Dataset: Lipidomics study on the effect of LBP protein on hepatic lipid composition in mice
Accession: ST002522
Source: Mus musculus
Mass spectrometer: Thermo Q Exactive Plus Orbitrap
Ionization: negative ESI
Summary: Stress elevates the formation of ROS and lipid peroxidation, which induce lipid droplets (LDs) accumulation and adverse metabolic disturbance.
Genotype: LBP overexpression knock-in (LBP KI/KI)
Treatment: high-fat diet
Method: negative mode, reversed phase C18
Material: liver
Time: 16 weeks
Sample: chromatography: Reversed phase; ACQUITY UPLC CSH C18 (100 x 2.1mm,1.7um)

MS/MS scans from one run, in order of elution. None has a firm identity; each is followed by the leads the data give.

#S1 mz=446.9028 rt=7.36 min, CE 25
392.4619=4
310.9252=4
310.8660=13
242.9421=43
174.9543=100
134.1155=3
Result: Likely inorganic or metal-containing ion.

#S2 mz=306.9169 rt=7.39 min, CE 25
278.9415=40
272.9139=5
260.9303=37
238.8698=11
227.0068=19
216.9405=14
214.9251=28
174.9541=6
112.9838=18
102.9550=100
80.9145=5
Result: Likely inorganic or metal-containing ion. The spectrum may be mixed.

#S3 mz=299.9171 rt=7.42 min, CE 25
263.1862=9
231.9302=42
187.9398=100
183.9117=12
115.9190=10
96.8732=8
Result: Likely inorganic or metal-containing ion.

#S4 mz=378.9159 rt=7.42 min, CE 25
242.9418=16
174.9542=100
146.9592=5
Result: Likely inorganic or metal-containing ion.

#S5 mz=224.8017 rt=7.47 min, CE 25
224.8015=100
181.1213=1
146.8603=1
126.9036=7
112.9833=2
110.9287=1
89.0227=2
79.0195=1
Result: Likely inorganic or metal-containing ion. This scan alone may not settle the call.

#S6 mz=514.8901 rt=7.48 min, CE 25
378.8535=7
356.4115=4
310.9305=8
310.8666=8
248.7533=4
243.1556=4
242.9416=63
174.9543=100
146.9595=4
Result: Likely inorganic or metal-containing ion.

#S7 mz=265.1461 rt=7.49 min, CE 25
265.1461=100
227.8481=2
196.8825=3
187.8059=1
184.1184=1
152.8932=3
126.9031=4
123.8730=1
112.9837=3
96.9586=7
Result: Likely inorganic or metal-containing ion.

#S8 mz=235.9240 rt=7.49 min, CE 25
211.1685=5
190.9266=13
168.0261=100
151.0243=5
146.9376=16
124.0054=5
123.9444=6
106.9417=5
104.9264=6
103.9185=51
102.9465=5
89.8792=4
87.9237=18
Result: Likely inorganic or metal-containing ion.

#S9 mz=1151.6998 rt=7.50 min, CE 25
1151.6998=41 C57H103N2O21- (precursor)
893.4186=8
677.9695=7
498.8087=7
290.0862=100 C11H16NO8-
226.9960=8
226.9732=22
87.0072=16 C3H3O3-
Result: [M-H]- of C57H104N2O21; a weak lead is GM3 d18:1/16:0, CCCCCCCCCCCCCC=CC(O)C(COC1OC(CO)C(OC2OC(CO)C(O)C(OC3(C(=O)O)CC(O)C(NC(C)=O)C(C(O)C(O)CO)O3)C2O)C(O)C1O)NC(=O)CCCCCCCCCCCCCCC or something close to it.
Structure candidates for C57H104N2O21 [M-H]-, most likely first: GM3 d18:1/16:0, CCCCCCCCCCCCCC=CC(O)C(COC1OC(CO)C(OC2OC(CO)C(O)C(OC3(C(=O)O)CC(O)C(NC(C)=O)C(C(O)C(O)CO)O3)C2O)C(O)C1O)NC(=O)CCCCCCCCCCCCCCC, p=0.42; GM3 d20:1/14:0, CCCCCCCCCCCCCCCC=CC(O)C(COC1OC(CO)C(OC2OC(CO)C(O)C(OC3(C(=O)O)CC(O)C(NC(C)=O)C(C(O)C(O)CO)O3)C2O)C(O)C1O)NC(=O)CCCCCCCCCCCCC, p=0.11; GM3 d18:0/16:1, CCCCCCC=CCCCCCCCC(=O)NC(COC1OC(CO)C(OC2OC(CO)C(O)C(OC3(C(=O)O)CC(O)C(NC(C)=O)C(C(O)C(O)CO)O3)C2O)C(O)C1O)C(O)CCCCCCCCCCCCCCC, p=0.08; GM3 d20:0/14:1, CCCCC=CCCCCCCCC(=O)NC(COC1OC(CO)C(OC2OC(CO)C(O)C(OC3(C(=O)O)CC(O)C(NC(C)=O)C(C(O)C(O)CO)O3)C2O)C(O)C1O)C(O)CCCCCCCCCCCCCCCCC, p=0.06; none of these, p=0.33

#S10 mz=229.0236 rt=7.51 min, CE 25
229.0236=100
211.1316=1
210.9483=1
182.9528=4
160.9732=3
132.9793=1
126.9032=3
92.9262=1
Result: Likely inorganic or metal-containing ion.

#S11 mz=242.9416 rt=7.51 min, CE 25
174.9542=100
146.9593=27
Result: Likely inorganic or metal-containing ion. This scan alone may not settle the call.

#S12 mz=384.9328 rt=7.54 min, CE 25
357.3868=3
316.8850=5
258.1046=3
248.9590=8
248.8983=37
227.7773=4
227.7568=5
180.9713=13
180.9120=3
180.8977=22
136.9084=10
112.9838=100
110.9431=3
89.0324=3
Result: Likely inorganic or metal-containing ion.

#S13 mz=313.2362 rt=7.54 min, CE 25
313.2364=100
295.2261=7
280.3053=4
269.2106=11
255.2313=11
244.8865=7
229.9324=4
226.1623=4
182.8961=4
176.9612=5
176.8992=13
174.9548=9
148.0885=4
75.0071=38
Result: Ion formula probably C18H33O4-.

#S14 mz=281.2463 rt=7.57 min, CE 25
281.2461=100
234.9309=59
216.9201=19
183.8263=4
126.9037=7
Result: Ion formula C18H33O2-; adduct and structure open. May be an in-source fragment.

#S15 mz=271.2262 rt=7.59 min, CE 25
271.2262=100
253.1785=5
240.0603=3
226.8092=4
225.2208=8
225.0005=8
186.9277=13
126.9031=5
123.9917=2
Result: Ion formula probably C16H31O3-.

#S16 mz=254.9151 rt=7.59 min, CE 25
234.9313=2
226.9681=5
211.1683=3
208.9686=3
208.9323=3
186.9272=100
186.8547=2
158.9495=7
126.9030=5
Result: Likely inorganic or metal-containing ion. The spectrum may be mixed.

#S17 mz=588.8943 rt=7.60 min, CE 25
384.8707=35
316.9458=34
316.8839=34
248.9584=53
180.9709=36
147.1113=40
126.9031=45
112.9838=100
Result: Likely inorganic or metal-containing ion. The spectrum may be mixed.

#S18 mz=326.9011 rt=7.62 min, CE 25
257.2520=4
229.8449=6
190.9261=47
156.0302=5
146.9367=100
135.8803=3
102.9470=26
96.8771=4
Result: Likely inorganic or metal-containing ion.

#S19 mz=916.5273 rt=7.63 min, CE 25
794.2720=7
519.5938=6
485.9448=6
411.3365=6
216.1883=5
112.9839=100 C2H2NaO4-
Result: Ion formula probably C48H80NNaO12P-. This ion alone may not settle the call.

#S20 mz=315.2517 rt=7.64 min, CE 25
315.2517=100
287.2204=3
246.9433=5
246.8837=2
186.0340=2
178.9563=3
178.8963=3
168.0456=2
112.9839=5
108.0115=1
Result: Ion formula C18H35O4-; adduct and structure open. This scan alone may not settle the call.

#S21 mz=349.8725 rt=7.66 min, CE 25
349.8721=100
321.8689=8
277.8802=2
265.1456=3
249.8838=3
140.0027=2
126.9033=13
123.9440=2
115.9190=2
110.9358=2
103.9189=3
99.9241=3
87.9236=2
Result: Likely inorganic or metal-containing ion.

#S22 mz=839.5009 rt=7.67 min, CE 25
771.5147=63
281.2469=85 C18H33O2-
279.2313=100 C18H31O2-
97.0279=4 C5H5O2-
Result: Ion formula probably C45H76O12P-.

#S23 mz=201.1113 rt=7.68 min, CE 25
201.1114=100 C10H17O4- (precursor)
183.1012=18 C10H15O3- (loss of H2O)
183.0652=6
158.8914=4
157.1223=2 C9H17O2- (loss of CO2)
157.0849=12 C8H13O3- (loss of C2H4O)
155.1429=3
139.1109=30 C9H15O- (loss of CH2O3)
139.0749=7 C8H11O2- (loss of C2H6O2)
133.0127=3
132.9770=3
112.9381=7
111.0800=3 C7H11O- (loss of C3H6O3)
94.0095=2
89.0223=4
87.0070=3
83.0483=4
80.0248=2
Result: Ion formula probably C10H17O4-.

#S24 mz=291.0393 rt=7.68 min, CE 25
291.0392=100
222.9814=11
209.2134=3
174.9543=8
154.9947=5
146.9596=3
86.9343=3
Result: Likely inorganic or metal-containing ion.

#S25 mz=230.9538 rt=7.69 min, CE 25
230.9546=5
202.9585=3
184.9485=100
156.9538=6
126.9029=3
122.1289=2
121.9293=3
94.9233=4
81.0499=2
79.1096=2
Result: Likely inorganic or metal-containing ion.
